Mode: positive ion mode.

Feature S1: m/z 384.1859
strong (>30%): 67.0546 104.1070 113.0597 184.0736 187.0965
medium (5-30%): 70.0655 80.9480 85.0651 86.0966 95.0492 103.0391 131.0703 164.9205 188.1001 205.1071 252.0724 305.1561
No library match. No formula scored well. Fragments with one fitting formula: 131.0703 C6H11O3+, 113.0597 C6H9O2+, 104.1070 C5H14NO+, 103.0391 C4H7O3+, 95.0492 C6H7O+, 86.0966 C5H12N+, 85.0651 C5H9O+, 70.0655 C4H8N+, 67.0546 C5H7+. Possible markers: 104.1070 (choline). RT = 0.7 min

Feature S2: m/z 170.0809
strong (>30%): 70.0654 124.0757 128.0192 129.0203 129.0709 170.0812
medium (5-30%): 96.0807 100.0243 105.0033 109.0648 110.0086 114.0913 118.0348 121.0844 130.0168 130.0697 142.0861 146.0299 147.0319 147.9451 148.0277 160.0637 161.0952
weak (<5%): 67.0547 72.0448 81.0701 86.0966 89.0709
Likely formula C8H11NO3 ([M+H]+, ion C8H12NO3+). Some main peaks are unassigned, so the spectrum may be mixed. RT = 0.5 min

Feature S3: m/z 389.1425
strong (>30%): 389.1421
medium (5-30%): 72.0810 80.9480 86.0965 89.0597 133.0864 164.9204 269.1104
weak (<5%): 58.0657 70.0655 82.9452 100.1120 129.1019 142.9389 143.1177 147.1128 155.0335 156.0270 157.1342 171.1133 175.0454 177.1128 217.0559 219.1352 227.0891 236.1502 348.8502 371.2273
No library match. No formula scored well. Fragments with one fitting formula: 171.1133 C8H15N2O2+, 147.1128 C6H15N2O2+, 143.1177 C7H15N2O+, 129.1019 C6H13N2O+, 100.1120 C6H14N+, 89.0597 C4H9O2+, 86.0965 C5H12N+, 72.0810 C4H10N+, 70.0655 C4H8N+, 58.0657 C3H8N+. Possible markers: 89.0597 (polyethylene glycol unit), 86.0965 (leucine or isoleucine immonium). RT = 0.6 min

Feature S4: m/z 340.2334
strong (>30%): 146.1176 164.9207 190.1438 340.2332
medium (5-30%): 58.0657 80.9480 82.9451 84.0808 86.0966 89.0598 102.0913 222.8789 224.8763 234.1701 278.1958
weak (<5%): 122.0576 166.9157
Ion formula probably C15H34NO7+. RT = 0.6 min.
Fragment ions: 58.0657 C3H8N+; 84.0808 C5H10N+; 86.0966 C5H12N+; 89.0598 C4H9O2+; 102.0913 C5H12NO+; 146.1176 C7H16NO2+; 190.1438 C9H20NO3+; 234.1701 C11H24NO4+; 278.1958 C13H28NO5+ (loss of C2H6O2); 340.2332 C15H34NO7+ (precursor)

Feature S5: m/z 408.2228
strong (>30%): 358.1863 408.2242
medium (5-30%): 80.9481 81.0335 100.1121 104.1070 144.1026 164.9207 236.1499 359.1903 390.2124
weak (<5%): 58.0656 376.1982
Ion formula probably C18H34NO9+. RT = 0.6 min.
Fragment ions: 58.0656 C3H8N+; 81.0335 C5H5O+; 100.1121 C6H14N+; 104.1070 C5H14NO+; 144.1026 C7H14NO2+; 236.1499 C10H22NO5+; 358.1863 C17H28NO7+ (loss of CH6O2); 390.2124 C18H32NO8+ (loss of H2O); 408.2242 C18H34NO9+ (precursor)

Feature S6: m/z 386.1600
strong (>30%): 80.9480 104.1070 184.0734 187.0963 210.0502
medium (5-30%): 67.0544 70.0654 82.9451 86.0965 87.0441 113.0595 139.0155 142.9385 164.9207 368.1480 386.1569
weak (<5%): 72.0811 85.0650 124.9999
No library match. No formula scored well. Fragments with one fitting formula: 113.0595 C6H9O2+, 104.1070 C5H14NO+, 87.0441 C4H7O2+, 86.0965 C5H12N+, 70.0654 C4H8N+, 67.0544 C5H7+. Possible markers: 104.1070 (choline). RT = 0.5 min

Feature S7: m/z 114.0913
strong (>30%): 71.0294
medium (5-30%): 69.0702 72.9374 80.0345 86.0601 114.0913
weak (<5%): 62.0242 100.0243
Ion formula probably C6H12NO+. Some main peaks are unassigned, so the spectrum may be mixed. RT = 0.6 min

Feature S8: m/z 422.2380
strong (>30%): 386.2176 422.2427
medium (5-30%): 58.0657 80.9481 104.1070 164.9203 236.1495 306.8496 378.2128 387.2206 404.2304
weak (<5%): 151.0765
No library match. Candidate ion formulas, none certain: C19H36NO9+ 0.86. The first would be C19H35NO9 as [M+H]+. Under C19H36NO9+: main product ions: 386.2176 C19H32NO7+, 378.2128 C17H32NO8+, 236.1495 C10H22NO5+, 104.1070 C5H14NO+, 58.0657 C3H8N+. Neutral losses: 2 H2O to 386.2176. RT = 0.7 min

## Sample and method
Source given for the study: environmental samples
Mass spectrometer: Q Exactive
Preparation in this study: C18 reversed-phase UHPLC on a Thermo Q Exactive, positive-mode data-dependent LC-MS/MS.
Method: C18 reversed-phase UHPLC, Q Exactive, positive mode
Study: EMP 500 Metabolomics
Tags: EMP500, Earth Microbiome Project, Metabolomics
